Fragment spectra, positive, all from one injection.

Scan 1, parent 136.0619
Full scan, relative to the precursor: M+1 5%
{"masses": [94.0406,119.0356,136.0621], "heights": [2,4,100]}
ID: Ion formula C5H6N5+; adduct and structure open. Confidence 1.00. Retention 1262 s. Collision energy 30.
Assigned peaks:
94.0406 C4H4N3+ loss of CH2N2
119.0356 C5H3N4+ loss of NH3
136.0621 precursor

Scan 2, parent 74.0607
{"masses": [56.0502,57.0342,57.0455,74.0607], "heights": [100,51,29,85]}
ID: Tentative composition C3H8NO+. Confidence 0.83. The spectrum may be mixed. Retention 1247 s. Collision energy 30.
Candidates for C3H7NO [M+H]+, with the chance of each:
2-aminoprop-2-en-1-ol, C=C(N)CO, p=9%
N-Methylacetamide, CNC(C)=O, p=8%
Propanamide, CCC(N)=O, p=7%
Aminoacetone, CC(=O)CN, p=6%
3-aminoprop-2-en-1-ol, NC=CCO, p=6%
something else, p=64%
Assigned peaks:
56.0502 C3H6N+ loss of H2O
57.0342 C3H5O+ loss of NH3
74.0607 precursor

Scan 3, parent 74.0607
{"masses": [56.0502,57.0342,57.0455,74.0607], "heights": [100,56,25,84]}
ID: Tentative composition C3H8NO+. Confidence 0.83. The spectrum may be mixed. Retention 1233 s. Collision energy 30.
Candidates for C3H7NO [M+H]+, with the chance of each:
2-aminoprop-2-en-1-ol, C=C(N)CO, p=9%
N-Methylacetamide, CNC(C)=O, p=8%
Propanamide, CCC(N)=O, p=7%
Aminoacetone, CC(=O)CN, p=6%
3-aminoprop-2-en-1-ol, NC=CCO, p=6%
something else, p=64%
Assigned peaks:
56.0502 C3H6N+ loss of H2O
57.0342 C3H5O+ loss of NH3
74.0607 precursor

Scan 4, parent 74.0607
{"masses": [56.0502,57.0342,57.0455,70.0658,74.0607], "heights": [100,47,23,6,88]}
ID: Tentative composition C3H8NO+. Confidence 0.83. The spectrum may be mixed. Retention 1290 s. Collision energy 30.
Candidates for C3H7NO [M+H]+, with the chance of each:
2-aminoprop-2-en-1-ol, C=C(N)CO, p=9%
N-Methylacetamide, CNC(C)=O, p=8%
Propanamide, CCC(N)=O, p=7%
Aminoacetone, CC(=O)CN, p=6%
3-aminoprop-2-en-1-ol, NC=CCO, p=6%
something else, p=64%
Assigned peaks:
56.0502 C3H6N+ loss of H2O
57.0342 C3H5O+ loss of NH3
74.0607 precursor

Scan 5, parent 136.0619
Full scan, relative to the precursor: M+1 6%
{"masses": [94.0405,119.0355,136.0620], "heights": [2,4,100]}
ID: Ion formula C5H6N5+; adduct and structure open. Confidence 1.00. Retention 1270 s. Collision energy 30.
Assigned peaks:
94.0405 C4H4N3+ loss of CH2N2
119.0355 C5H3N4+ loss of NH3
136.0620 precursor

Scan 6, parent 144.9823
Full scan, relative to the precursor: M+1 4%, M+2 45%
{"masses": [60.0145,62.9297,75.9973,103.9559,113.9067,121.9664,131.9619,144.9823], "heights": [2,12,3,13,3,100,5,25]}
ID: Likely inorganic or metal-containing ion. Confidence 0.80. Retention 1267 s. Collision energy 30.

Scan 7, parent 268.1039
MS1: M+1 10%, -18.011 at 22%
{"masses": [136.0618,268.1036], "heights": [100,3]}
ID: [M+H]+ of C10H13N5O4; a weak lead is Adenosine, Nc1ncnc2c1ncn2C1OC(CO)C(O)C1O or something close to it. Confidence 0.50. Retention 1246 s. Collision energy 30.
Candidates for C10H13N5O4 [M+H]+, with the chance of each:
2-(hydroxymethyl)-5-(2-imino-1H-purin-9-yl)oxolane-3,4-diol, N=c1nc2c(c[nH]1)ncn2C1OC(CO)C(O)C1O, p=11%
Adenosine, Nc1ncnc2c1ncn2C1OC(CO)C(O)C1O, p=8%
2-(6-aminopurin-9-yl)-5-methoxyoxolane-3,4-diol, COC1OC(n2cnc3c(N)ncnc32)C(O)C1O, p=6%
something else, p=75%
Assigned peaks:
136.0618 C5H6N5+
268.1036 precursor

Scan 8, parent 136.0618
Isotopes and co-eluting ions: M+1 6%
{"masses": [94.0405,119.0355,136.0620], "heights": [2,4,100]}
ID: Ion formula C5H6N5+; adduct and structure open. Possibly formed in the source. Confidence 1.00. Retention 1237 s. Collision energy 30.
Assigned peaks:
94.0405 C4H4N3+ loss of CH2N2
119.0355 C5H3N4+ loss of NH3
136.0620 precursor

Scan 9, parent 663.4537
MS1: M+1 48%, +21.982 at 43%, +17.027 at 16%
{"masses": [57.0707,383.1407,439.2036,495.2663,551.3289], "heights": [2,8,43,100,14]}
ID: Likely Tris(2,4-di-tert-butylphenyl)phosphate, CC(C)(C)c1ccc(OP(=O)(Oc2ccc(C(C)(C)C)cc2C(C)(C)C)Oc2ccc(C(C)(C)C)cc2C(C)(C)C)c(C(C)(C)C)c1 or a close isomer (C42H63O4P, [M+H]+). Class: Organic phosphoric acids and derivatives. Confidence 0.83. Retention 1277 s. Collision energy 30.
Candidates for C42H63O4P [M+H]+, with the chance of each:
Tris(2,4-di-tert-butylphenyl)phosphate, CC(C)(C)c1ccc(OP(=O)(Oc2ccc(C(C)(C)C)cc2C(C)(C)C)Oc2ccc(C(C)(C)C)cc2C(C)(C)C)c(C(C)(C)C)c1, p=43%
tris(3,5-ditert-butylphenyl) phosphate, CC(C)(C)c1cc(OP(=O)(Oc2cc(C(C)(C)C)cc(C(C)(C)C)c2)Oc2cc(C(C)(C)C)cc(C(C)(C)C)c2)cc(C(C)(C)C)c1, p=3%
something else, p=54%
Assigned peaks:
383.1407 C22H24O4P+
439.2036 C26H32O4P+
495.2663 C30H40O4P+
551.3289 C34H48O4P+

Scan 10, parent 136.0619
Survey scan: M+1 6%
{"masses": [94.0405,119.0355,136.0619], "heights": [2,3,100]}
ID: Ion formula C5H6N5+; adduct and structure open. Confidence 1.00. Retention 1248 s. Collision energy 30.
Assigned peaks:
94.0405 C4H4N3+ loss of CH2N2
119.0355 C5H3N4+ loss of NH3
136.0619 precursor

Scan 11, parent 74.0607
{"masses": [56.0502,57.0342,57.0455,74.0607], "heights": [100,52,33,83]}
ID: Tentative composition C3H8NO+. Confidence 0.83. The spectrum may be mixed. Retention 1242 s. Collision energy 30.
Candidates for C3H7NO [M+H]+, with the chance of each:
2-aminoprop-2-en-1-ol, C=C(N)CO, p=9%
N-Methylacetamide, CNC(C)=O, p=8%
Propanamide, CCC(N)=O, p=7%
Aminoacetone, CC(=O)CN, p=6%
3-aminoprop-2-en-1-ol, NC=CCO, p=6%
something else, p=64%
Assigned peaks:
56.0502 C3H6N+ loss of H2O
57.0342 C3H5O+ loss of NH3
74.0607 precursor

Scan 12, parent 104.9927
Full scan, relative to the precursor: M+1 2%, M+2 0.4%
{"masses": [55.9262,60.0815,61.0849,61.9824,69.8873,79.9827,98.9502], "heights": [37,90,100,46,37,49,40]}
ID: Likely inorganic or metal-containing ion. Confidence 0.65. Retention 1237 s. Collision energy 30.

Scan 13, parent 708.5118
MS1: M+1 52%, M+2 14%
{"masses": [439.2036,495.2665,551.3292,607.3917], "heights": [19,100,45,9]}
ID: Formula candidates: C44H71NO4P+ (score 0.20, explains 96%). Retention 1275 s. Collision energy 30.

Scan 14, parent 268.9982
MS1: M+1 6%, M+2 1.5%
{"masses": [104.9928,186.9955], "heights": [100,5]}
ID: Reads as salt cluster ion (C6H9O6Na4+). Confidence 0.97. Retention 1243 s. Collision energy 30.

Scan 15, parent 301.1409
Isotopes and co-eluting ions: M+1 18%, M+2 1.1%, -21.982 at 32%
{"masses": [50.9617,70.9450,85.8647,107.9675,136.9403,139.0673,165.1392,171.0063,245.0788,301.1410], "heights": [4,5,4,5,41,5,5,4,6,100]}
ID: Precursor loses C4H8 to 245.0788. Small ions: 165.1392 C10H17N2+. Retention 1253 s. Collision energy 30.

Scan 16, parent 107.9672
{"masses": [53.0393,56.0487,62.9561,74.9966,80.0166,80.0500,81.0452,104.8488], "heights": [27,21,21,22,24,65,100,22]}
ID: No annotation. Retention 1257 s. Collision energy 30.

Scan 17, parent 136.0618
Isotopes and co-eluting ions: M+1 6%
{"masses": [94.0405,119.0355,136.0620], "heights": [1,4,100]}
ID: Ion formula C5H6N5+; adduct and structure open. Possibly formed in the source. Confidence 1.00. Retention 1240 s. Collision energy 30.
Assigned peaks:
94.0405 C4H4N3+ loss of CH2N2
119.0355 C5H3N4+ loss of NH3
136.0620 precursor

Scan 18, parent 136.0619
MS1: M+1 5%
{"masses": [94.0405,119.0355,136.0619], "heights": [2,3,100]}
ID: Ion formula C5H6N5+; adduct and structure open. Possibly formed in the source. Confidence 1.00. Retention 1244 s. Collision energy 30.
Assigned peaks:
94.0405 C4H4N3+ loss of CH2N2
119.0355 C5H3N4+ loss of NH3
136.0619 precursor

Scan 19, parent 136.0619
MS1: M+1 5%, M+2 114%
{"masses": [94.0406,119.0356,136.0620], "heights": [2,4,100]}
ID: Ion formula C5H6N5+; adduct and structure open. Confidence 1.00. Retention 1280 s. Collision energy 30.
Assigned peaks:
94.0406 C4H4N3+ loss of CH2N2
119.0356 C5H3N4+ loss of NH3
136.0620 precursor

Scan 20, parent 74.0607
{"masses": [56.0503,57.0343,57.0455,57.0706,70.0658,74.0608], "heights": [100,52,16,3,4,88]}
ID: Tentative composition C3H8NO+. Confidence 0.89. The spectrum may be mixed. Retention 1257 s. Collision energy 30.
Candidates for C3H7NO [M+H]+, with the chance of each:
2-aminoprop-2-en-1-ol, C=C(N)CO, p=15%
N-Methylacetamide, CNC(C)=O, p=11%
Propanamide, CCC(N)=O, p=9%
3-aminoprop-2-en-1-ol, NC=CCO, p=8%
Aminoacetone, CC(=O)CN, p=7%
something else, p=50%
Assigned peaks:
56.0503 C3H6N+ loss of H2O
57.0343 C3H5O+ loss of NH3
74.0608 precursor

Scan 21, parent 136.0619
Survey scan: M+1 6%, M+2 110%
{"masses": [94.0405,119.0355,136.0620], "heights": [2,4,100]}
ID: Ion formula C5H6N5+; adduct and structure open. Confidence 1.00. Retention 1284 s. Collision energy 30.
Assigned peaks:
94.0405 C4H4N3+ loss of CH2N2
119.0355 C5H3N4+ loss of NH3
136.0620 precursor

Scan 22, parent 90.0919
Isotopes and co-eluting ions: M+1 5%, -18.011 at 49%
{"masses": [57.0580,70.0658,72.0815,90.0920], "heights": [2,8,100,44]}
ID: Precursor loses H2O to 72.0815. Small ions: 72.0815 C4H10N+. Retention 1244 s. Collision energy 30.

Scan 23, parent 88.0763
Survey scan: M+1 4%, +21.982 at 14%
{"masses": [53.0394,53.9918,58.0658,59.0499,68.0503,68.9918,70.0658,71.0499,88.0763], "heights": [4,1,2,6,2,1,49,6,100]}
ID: Likely formula C4H9NO ([M+H]+, ion C4H10NO+). Confidence 0.87. Retention 1256 s. Collision energy 30.
Candidates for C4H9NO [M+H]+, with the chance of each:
3-aminobut-3-en-2-ol, C=C(N)C(C)O, p=12%
1-aminobut-3-en-1-ol, C=CCC(N)O, p=4%
2-methylazetidin-2-ol, CC1(O)CCN1, p=4%
something else, p=80%
Assigned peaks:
53.0394 C4H5+ loss of H2O + NH3
58.0658 C3H8N+ loss of CH2O
59.0499 C3H7O+ loss of CH3N
70.0658 C4H8N+ loss of H2O
71.0499 C4H7O+ loss of NH3
88.0763 precursor

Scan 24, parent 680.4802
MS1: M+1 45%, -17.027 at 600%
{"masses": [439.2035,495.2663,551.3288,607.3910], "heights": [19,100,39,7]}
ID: [M+NH4]+ of C42H63O4P; a weak lead is Tris(2,4-di-tert-butylphenyl)phosphate, CC(C)(C)c1ccc(OP(=O)(Oc2ccc(C(C)(C)C)cc2C(C)(C)C)Oc2ccc(C(C)(C)C)cc2C(C)(C)C)c(C(C)(C)C)c1 or something close to it. Confidence 0.60. Retention 1278 s. Collision energy 30.
Candidates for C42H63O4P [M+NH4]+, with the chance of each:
Tris(2,4-di-tert-butylphenyl)phosphate, CC(C)(C)c1ccc(OP(=O)(Oc2ccc(C(C)(C)C)cc2C(C)(C)C)Oc2ccc(C(C)(C)C)cc2C(C)(C)C)c(C(C)(C)C)c1, p=31%
tris(3,5-ditert-butylphenyl) phosphate, CC(C)(C)c1cc(OP(=O)(Oc2cc(C(C)(C)C)cc(C(C)(C)C)c2)Oc2cc(C(C)(C)C)cc(C(C)(C)C)c2)cc(C(C)(C)C)c1, p=3%
something else, p=66%
Assigned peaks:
439.2035 C26H32O4P+
495.2663 C30H40O4P+
551.3288 C34H48O4P+
607.3910 C38H56O4P+ loss of C4H11N

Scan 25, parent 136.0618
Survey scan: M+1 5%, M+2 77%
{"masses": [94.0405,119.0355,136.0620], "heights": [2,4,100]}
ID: Ion formula C5H6N5+; adduct and structure open. Confidence 1.00. Retention 1291 s. Collision energy 30.
Assigned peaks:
94.0405 C4H4N3+ loss of CH2N2
119.0355 C5H3N4+ loss of NH3
136.0620 precursor

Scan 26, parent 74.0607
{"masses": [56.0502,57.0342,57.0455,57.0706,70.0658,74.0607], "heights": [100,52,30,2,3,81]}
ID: Tentative composition C3H8NO+. Confidence 0.89. The spectrum may be mixed. Retention 1239 s. Collision energy 30.
Candidates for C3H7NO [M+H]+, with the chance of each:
2-aminoprop-2-en-1-ol, C=C(N)CO, p=15%
N-Methylacetamide, CNC(C)=O, p=11%
Propanamide, CCC(N)=O, p=9%
3-aminoprop-2-en-1-ol, NC=CCO, p=8%
Aminoacetone, CC(=O)CN, p=7%
something else, p=50%
Assigned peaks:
56.0502 C3H6N+ loss of H2O
57.0342 C3H5O+ loss of NH3
74.0607 precursor

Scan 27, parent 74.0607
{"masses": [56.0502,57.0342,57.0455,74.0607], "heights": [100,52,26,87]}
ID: Tentative composition C3H8NO+. Confidence 0.83. The spectrum may be mixed. Retention 1252 s. Collision energy 30.
Candidates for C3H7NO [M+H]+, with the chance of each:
2-aminoprop-2-en-1-ol, C=C(N)CO, p=9%
N-Methylacetamide, CNC(C)=O, p=8%
Propanamide, CCC(N)=O, p=7%
Aminoacetone, CC(=O)CN, p=6%
3-aminoprop-2-en-1-ol, NC=CCO, p=6%
something else, p=64%
Assigned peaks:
56.0502 C3H6N+ loss of H2O
57.0342 C3H5O+ loss of NH3
74.0607 precursor

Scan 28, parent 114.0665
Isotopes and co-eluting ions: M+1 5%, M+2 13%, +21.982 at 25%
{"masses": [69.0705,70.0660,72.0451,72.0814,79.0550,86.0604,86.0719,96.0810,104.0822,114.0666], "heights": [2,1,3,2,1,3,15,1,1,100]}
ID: [M+H]+ of C4H7N3O; a weak lead is Creatinine, CN1CC(=O)NC1=N or something close to it. Confidence 0.53. Retention 1246 s. Collision energy 30.
Candidates, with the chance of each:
Creatinine, CN1CC(=O)NC1=N as [M+H]+, p=37%
Creatine, CN(CC(=O)O)C(=N)N as [M+H-H2O]+, p=7%
something else, p=56%
Assigned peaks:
72.0451 C3H6NO+ loss of CH2N2
86.0719 C3H8N3+ loss of CO
114.0666 precursor

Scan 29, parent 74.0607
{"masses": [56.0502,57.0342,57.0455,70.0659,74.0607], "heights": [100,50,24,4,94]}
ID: Tentative composition C3H8NO+. Confidence 0.83. The spectrum may be mixed. Retention 1294 s. Collision energy 30.
Candidates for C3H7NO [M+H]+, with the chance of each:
2-aminoprop-2-en-1-ol, C=C(N)CO, p=9%
N-Methylacetamide, CNC(C)=O, p=8%
Propanamide, CCC(N)=O, p=7%
Aminoacetone, CC(=O)CN, p=6%
3-aminoprop-2-en-1-ol, NC=CCO, p=6%
something else, p=64%
Assigned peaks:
56.0502 C3H6N+ loss of H2O
57.0342 C3H5O+ loss of NH3
74.0607 precursor

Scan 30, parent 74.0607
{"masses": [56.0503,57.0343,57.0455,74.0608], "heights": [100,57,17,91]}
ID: Tentative composition C3H8NO+. Confidence 0.83. The spectrum may be mixed. Retention 1261 s. Collision energy 30.
Candidates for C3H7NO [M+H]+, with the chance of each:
2-aminoprop-2-en-1-ol, C=C(N)CO, p=9%
N-Methylacetamide, CNC(C)=O, p=8%
Propanamide, CCC(N)=O, p=7%
Aminoacetone, CC(=O)CN, p=6%
3-aminoprop-2-en-1-ol, NC=CCO, p=6%
something else, p=64%
Assigned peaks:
56.0503 C3H6N+ loss of H2O
57.0343 C3H5O+ loss of NH3
74.0608 precursor

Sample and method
Species: Mus musculus
MS platform: Thermo Q Exactive HF-X Orbitrap
This injection: extract: acetonitrile/methanol/water 4/4/2; genotype: wild type; method: HILIC positive mode; treatment: fed (control); material: Liver
Dataset: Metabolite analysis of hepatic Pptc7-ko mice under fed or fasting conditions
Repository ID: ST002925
